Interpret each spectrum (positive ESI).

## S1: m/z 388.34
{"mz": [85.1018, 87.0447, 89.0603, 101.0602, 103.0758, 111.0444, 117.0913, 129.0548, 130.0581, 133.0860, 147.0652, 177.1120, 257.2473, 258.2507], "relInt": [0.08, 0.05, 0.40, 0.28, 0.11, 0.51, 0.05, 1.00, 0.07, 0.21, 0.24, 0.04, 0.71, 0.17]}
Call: Small ions: 129.0548 C6H9O3+, 117.0913 C6H13O2+, 111.0444 C6H7O2+, 103.0758 C5H11O2+, 101.0602 C5H9O2+, 89.0603 C4H9O2+, 85.1018 C6H13+. Often a marker: 89.0603 (polyethylene glycol unit); isomers are possible. tR 58.9 min.

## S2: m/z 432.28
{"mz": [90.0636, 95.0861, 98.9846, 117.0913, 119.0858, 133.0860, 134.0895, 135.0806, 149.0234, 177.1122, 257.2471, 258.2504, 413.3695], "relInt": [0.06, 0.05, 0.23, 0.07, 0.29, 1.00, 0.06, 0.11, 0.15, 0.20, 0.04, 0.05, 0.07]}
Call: Small ions: 119.0858 C9H11+, 117.0913 C6H13O2+. tR 58.8 min.

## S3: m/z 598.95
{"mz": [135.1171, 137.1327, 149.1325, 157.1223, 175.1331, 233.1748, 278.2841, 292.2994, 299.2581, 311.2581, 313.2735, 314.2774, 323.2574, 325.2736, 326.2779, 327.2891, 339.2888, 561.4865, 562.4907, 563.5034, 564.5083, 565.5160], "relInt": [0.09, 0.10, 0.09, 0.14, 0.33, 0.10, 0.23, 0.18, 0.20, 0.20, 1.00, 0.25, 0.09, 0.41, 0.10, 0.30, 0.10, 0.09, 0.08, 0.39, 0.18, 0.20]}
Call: Small ions: 149.1325 C11H17+, 137.1327 C10H17+, 135.1171 C10H15+. tR 58.8 min.

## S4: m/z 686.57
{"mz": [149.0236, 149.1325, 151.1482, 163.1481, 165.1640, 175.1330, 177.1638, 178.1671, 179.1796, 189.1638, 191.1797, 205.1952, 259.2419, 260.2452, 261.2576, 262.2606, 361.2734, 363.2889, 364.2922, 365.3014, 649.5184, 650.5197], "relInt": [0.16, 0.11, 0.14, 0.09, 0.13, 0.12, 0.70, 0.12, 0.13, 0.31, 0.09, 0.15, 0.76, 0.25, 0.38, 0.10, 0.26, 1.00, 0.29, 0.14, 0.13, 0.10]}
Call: Small ions: 165.1640 C12H21+, 151.1482 C11H19+, 149.1325 C11H17+. tR 58.9 min.

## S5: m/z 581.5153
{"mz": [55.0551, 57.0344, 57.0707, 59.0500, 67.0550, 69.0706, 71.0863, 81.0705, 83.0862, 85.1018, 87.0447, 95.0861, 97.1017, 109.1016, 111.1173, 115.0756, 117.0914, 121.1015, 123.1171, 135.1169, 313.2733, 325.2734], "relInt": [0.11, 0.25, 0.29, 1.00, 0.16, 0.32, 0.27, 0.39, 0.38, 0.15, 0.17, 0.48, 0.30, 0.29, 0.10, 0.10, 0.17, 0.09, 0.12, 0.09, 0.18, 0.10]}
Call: Small ions: 135.1169 C10H15+, 123.1171 C9H15+, 121.1015 C9H13+, 117.0914 C6H13O2+, 115.0756 C6H11O2+, 111.1173 C8H15+, 109.1016 C8H13+, 97.1017 C7H13+, 95.0861 C7H11+, 87.0447 C4H7O2+, 85.1018 C6H13+, 83.0862 C6H11+, 81.0705 C6H9+, 71.0863 C5H11+, 69.0706 C5H9+, 67.0550 C5H7+, 59.0500 C3H7O+. tR 58.9 min.

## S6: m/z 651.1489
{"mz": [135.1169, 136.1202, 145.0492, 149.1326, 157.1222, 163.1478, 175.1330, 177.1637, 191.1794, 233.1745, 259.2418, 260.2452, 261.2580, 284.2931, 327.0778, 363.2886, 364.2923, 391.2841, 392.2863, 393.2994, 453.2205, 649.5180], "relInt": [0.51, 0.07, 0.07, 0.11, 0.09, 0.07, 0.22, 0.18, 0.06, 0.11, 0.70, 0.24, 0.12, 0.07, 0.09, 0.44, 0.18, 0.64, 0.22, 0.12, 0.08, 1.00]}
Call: Small ions: 149.1326 C11H17+, 135.1169 C10H15+. tR 58.8 min.

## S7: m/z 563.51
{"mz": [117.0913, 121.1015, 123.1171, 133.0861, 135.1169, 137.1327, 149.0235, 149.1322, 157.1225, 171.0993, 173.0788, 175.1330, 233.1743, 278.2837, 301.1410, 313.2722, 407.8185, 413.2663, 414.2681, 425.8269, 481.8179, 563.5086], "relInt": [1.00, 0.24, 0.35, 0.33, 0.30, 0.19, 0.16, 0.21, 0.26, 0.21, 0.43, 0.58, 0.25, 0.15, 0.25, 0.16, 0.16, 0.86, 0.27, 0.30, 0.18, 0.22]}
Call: Small ions: 137.1327 C10H17+, 135.1169 C10H15+, 123.1171 C9H15+, 121.1015 C9H13+, 117.0913 C6H13O2+. tR 58.8 min.

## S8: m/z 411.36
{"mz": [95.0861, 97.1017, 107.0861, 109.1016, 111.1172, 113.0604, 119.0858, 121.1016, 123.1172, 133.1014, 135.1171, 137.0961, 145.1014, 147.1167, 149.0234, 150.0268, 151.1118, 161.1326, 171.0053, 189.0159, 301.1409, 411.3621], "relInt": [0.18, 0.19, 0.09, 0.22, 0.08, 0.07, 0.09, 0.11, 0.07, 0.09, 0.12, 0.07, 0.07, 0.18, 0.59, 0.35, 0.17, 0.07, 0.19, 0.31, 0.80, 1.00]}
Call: Small ions: 161.1326 C12H17+, 145.1014 C11H13+, 135.1171 C10H15+, 123.1172 C9H15+, 121.1016 C9H13+, 119.0858 C9H11+, 113.0604 C6H9O2+, 111.1172 C8H15+, 109.1016 C8H13+, 107.0861 C8H11+, 97.1017 C7H13+, 95.0861 C7H11+. tR 58.9 min.

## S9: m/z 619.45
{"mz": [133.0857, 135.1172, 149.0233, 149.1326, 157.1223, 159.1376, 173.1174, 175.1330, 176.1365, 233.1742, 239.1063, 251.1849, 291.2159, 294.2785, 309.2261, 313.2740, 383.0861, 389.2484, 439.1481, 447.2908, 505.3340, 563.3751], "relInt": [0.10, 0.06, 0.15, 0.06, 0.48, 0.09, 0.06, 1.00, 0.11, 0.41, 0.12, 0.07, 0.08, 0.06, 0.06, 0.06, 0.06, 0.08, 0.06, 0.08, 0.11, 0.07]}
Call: Small ions: 149.1326 C11H17+, 135.1172 C10H15+. tR 58.8 min.

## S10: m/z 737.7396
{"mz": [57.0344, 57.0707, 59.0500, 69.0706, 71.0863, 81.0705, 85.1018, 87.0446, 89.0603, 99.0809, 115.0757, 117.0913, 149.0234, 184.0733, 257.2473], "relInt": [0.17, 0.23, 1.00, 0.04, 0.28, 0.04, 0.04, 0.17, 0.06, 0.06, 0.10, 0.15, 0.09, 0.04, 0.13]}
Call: Small ions: 117.0913 C6H13O2+, 115.0757 C6H11O2+, 99.0809 C6H11O+, 89.0603 C4H9O2+, 87.0446 C4H7O2+, 71.0863 C5H11+, 59.0500 C3H7O+. tR 58.8 min.

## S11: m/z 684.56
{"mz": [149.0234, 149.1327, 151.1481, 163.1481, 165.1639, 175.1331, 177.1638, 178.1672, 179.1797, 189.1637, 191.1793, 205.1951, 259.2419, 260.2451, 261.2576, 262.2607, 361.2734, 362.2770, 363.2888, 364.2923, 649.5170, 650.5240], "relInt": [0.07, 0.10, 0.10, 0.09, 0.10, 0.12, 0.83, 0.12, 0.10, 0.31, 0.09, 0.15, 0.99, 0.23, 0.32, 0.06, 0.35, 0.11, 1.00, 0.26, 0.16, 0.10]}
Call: Small ions: 165.1639 C12H21+, 149.1327 C11H17+. tR 58.8 min.

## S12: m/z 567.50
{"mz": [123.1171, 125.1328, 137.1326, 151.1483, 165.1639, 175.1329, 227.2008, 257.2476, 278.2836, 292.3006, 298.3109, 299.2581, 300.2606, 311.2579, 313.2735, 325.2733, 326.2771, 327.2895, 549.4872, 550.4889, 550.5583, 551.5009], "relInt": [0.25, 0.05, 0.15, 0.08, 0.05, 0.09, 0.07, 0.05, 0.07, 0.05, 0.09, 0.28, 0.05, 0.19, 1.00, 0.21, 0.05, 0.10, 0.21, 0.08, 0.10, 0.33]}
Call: Small ions: 165.1639 C12H21+, 151.1483 C11H19+, 137.1326 C10H17+, 125.1328 C9H17+, 123.1171 C9H15+. tR 58.9 min.

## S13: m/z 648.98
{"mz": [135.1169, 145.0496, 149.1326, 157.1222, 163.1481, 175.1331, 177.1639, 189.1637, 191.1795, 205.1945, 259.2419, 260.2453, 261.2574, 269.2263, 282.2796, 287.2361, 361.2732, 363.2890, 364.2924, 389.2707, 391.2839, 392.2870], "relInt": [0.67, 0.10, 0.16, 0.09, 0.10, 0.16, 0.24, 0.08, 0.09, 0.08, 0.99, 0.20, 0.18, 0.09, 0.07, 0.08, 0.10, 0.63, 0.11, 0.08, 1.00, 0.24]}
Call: Small ions: 149.1326 C11H17+, 135.1169 C10H15+. tR 58.8 min.

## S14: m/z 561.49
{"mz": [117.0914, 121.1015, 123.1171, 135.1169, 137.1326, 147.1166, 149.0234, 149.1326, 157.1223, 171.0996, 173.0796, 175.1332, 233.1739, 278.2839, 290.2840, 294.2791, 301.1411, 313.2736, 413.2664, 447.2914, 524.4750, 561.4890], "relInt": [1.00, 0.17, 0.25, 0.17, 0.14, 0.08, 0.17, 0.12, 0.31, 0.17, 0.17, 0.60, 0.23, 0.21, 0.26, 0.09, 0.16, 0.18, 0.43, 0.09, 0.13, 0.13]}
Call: Small ions: 149.1326 C11H17+, 137.1326 C10H17+, 135.1169 C10H15+, 123.1171 C9H15+, 121.1015 C9H13+, 117.0914 C6H13O2+. tR 58.8 min.

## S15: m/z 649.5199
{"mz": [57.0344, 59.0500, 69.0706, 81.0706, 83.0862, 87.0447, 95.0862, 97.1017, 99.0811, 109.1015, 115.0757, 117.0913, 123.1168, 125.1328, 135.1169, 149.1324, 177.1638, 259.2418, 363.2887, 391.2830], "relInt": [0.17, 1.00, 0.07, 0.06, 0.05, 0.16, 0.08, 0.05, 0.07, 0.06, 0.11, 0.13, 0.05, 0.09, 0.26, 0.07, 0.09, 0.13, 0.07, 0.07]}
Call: Small ions: 135.1169 C10H15+, 125.1328 C9H17+, 123.1168 C9H15+, 117.0913 C6H13O2+, 115.0757 C6H11O2+, 109.1015 C8H13+, 99.0811 C6H11O+, 97.1017 C7H13+, 95.0862 C7H11+, 87.0447 C4H7O2+, 83.0862 C6H11+, 81.0706 C6H9+, 69.0706 C5H9+, 59.0500 C3H7O+. tR 58.8 min.

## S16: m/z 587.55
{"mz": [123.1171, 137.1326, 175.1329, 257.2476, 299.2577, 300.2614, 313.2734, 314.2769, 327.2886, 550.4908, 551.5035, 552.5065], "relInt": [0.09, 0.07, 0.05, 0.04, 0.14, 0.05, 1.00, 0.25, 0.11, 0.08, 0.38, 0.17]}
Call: Small ions: 137.1326 C10H17+, 123.1171 C9H15+. tR 58.8 min.

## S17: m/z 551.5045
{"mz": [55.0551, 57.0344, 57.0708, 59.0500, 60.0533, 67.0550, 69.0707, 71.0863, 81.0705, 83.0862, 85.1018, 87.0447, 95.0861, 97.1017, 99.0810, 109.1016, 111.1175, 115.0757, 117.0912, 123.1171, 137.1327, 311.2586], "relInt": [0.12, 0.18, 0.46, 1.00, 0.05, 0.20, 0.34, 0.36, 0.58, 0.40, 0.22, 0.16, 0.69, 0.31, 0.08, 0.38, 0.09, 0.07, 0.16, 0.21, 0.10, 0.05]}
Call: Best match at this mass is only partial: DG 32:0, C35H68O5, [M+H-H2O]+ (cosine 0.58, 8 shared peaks). Small ions: 137.1327 C10H17+, 123.1171 C9H15+, 117.0912 C6H13O2+, 115.0757 C6H11O2+, 111.1175 C8H15+, 109.1016 C8H13+, 99.0810 C6H11O+, 97.1017 C7H13+, 95.0861 C7H11+, 87.0447 C4H7O2+, 85.1018 C6H13+, 83.0862 C6H11+, 81.0705 C6H9+, 71.0863 C5H11+, 69.0707 C5H9+, 67.0550 C5H7+, 59.0500 C3H7O+. tR 58.9 min.

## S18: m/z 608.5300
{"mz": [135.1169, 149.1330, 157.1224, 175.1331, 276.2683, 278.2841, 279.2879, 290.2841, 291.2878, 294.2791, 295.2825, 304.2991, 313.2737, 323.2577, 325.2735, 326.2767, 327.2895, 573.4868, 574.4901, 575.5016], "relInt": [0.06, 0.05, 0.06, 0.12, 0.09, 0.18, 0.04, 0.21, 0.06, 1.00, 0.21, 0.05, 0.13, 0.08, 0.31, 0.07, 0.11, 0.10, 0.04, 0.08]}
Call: Small ions: 149.1330 C11H17+, 135.1169 C10H15+. tR 58.8 min.

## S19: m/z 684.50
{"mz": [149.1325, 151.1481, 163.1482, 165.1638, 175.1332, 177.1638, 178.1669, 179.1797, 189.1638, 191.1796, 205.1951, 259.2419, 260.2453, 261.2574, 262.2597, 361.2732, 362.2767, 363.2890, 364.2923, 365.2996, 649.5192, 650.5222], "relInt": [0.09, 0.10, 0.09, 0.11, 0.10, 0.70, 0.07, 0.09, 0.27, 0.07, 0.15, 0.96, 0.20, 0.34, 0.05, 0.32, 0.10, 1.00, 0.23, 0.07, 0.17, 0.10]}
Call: Small ions: 163.1482 C12H19+, 149.1325 C11H17+. tR 58.9 min.

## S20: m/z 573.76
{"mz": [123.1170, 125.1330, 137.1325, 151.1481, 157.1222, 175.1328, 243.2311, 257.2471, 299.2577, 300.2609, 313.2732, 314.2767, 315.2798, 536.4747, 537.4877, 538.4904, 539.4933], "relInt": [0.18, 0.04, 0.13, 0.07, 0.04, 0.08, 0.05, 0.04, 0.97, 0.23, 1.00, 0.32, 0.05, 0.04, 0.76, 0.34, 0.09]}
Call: Small ions: 137.1325 C10H17+, 123.1170 C9H15+. tR 58.8 min.

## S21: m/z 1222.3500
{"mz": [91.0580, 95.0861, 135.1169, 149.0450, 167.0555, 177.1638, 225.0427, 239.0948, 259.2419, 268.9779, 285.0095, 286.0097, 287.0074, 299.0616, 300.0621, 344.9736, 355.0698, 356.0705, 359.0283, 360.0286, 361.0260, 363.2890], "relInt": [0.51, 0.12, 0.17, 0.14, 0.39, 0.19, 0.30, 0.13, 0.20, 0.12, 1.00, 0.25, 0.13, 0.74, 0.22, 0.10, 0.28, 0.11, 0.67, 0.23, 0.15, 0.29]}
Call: Reads as siloxane background ion. (p = 0.95). tR 58.9 min.

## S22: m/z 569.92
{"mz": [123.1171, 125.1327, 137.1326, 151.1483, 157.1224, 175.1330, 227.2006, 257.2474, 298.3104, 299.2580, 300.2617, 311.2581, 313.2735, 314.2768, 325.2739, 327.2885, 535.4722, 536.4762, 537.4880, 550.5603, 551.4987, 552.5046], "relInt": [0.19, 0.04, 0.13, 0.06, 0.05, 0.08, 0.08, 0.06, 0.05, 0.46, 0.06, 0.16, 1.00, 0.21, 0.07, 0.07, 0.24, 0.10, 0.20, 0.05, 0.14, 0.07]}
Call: Small ions: 151.1483 C11H19+, 137.1326 C10H17+, 123.1171 C9H15+. tR 58.8 min.

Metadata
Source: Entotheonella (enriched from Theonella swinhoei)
MS platform: Q Exactive
Project: Theonella swinhoei (yellow chemotype) and Entotheonella enriched cell fractions
